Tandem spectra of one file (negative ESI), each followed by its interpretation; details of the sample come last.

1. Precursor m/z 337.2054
337.2049, 34 [precursor] / 122.9754, 4 [C2H3O4S-] / 96.9597, 100 [HO4S-] / 79.9570, 8
Interpretation: [M-H]- of C16H34O5S; probably 2-tetradecoxyethyl hydrogen sulfate, CCCCCCCCCCCCCCOCCOS(=O)(=O)O or a near isomer. Class: Organic sulfuric acids and derivatives. It comes off at 56 s. Collision energy 35.
Chance of each structure for C16H34O5S [M-H]-: 2-tetradecoxyethyl hydrogen sulfate, CCCCCCCCCCCCCCOCCOS(=O)(=O)O, p=79%; not listed, p=21%

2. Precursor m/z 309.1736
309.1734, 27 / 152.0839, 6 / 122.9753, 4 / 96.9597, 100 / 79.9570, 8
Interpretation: Ranked ion formulas (unconfirmed): C14H29O5S- 0.66. The first would be C14H30O5S as [M-H]-. If C14H29O5S-: assigned ions: 122.9753 C2H3O4S-, 96.9597 HO4S-. It comes off at 57 s. Collision energy 35.

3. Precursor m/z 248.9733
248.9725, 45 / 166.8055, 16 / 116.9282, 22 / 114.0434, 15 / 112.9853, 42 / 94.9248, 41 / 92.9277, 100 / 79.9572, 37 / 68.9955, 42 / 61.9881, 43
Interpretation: Reads as inorganic or metal-containing ion. It comes off at 3 s. Collision energy 35.

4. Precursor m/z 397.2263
397.2255, 40 [precursor] / 122.9753, 8 [C2H3O4S-] / 96.9597, 100 [HO4S-] / 79.9570, 8
Interpretation: [M-H]- of C18H38O7S; a weak lead is 2-[2-(2-dodecoxyethoxy)ethoxy]ethyl hydrogen sulfate, CCCCCCCCCCCCOCCOCCOCCOS(=O)(=O)O or something close to it. Class: Organic sulfuric acids and derivatives. It comes off at 61 s. Collision energy 35.
Chance of each structure for C18H38O7S [M-H]-: 2-[2-(2-dodecoxyethoxy)ethoxy]ethyl hydrogen sulfate, CCCCCCCCCCCCOCCOCCOCCOS(=O)(=O)O, p=59%; not listed, p=41%

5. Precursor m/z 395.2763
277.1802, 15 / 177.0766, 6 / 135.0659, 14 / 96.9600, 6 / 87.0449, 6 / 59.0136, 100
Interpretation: Low-mass fragments fit 135.0659 C5H11O4-, 87.0449 C4H7O2-, 59.0136 C2H3O2-. It comes off at 66 s. Collision energy 35.

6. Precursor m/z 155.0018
59.0136, 100 [C2H3O2- loss of CH4O3S]
Interpretation: Ion formula probably C3H7O5S-. The call may need more than this one scan. It comes off at 34 s. Collision energy 35.
Chance of each structure for C3H8O5S [M-H]-: LLQ, O=S(=O)(O)CC(O)CO, p=45%; 2,2-dihydroxypropane-1-sulfonic acid, CC(O)(O)CS(=O)(=O)O, p=3%; not listed, p=52%

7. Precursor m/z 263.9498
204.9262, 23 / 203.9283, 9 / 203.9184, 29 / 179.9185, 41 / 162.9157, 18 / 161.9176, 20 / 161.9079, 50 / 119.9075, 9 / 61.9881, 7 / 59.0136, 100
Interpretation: Reads as inorganic or metal-containing ion. The spectrum may be mixed. It comes off at 51 s. Collision energy 35.

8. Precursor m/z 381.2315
381.2303, 39 [precursor] / 122.9752, 7 [C2H3O4S-] / 96.9597, 100 [HO4S-] / 79.9570, 9
Interpretation: [M-H]- of C18H38O6S; a weak lead is 2-(2-tetradecoxyethoxy)ethyl hydrogen sulfate, CCCCCCCCCCCCCCOCCOCCOS(=O)(=O)O or something close to it. Class: Organic sulfuric acids and derivatives. It comes off at 58 s. Collision energy 35.
Chance of each structure for C18H38O6S [M-H]-: 2-(2-tetradecoxyethoxy)ethyl hydrogen sulfate, CCCCCCCCCCCCCCOCCOCCOS(=O)(=O)O, p=60%; not listed, p=40%

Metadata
Organism or sample type: Homo sapiens
MS platform: Thermo Orbitrap Fusion Lumos Tribrid
Preparation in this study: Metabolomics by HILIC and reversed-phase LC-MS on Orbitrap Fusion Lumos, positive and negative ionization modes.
Method: HILIC negative mode
Treatment: untreated control
Health: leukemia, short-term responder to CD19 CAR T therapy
Material: CAR-T cells
This injection: outcome: Short term responders
Data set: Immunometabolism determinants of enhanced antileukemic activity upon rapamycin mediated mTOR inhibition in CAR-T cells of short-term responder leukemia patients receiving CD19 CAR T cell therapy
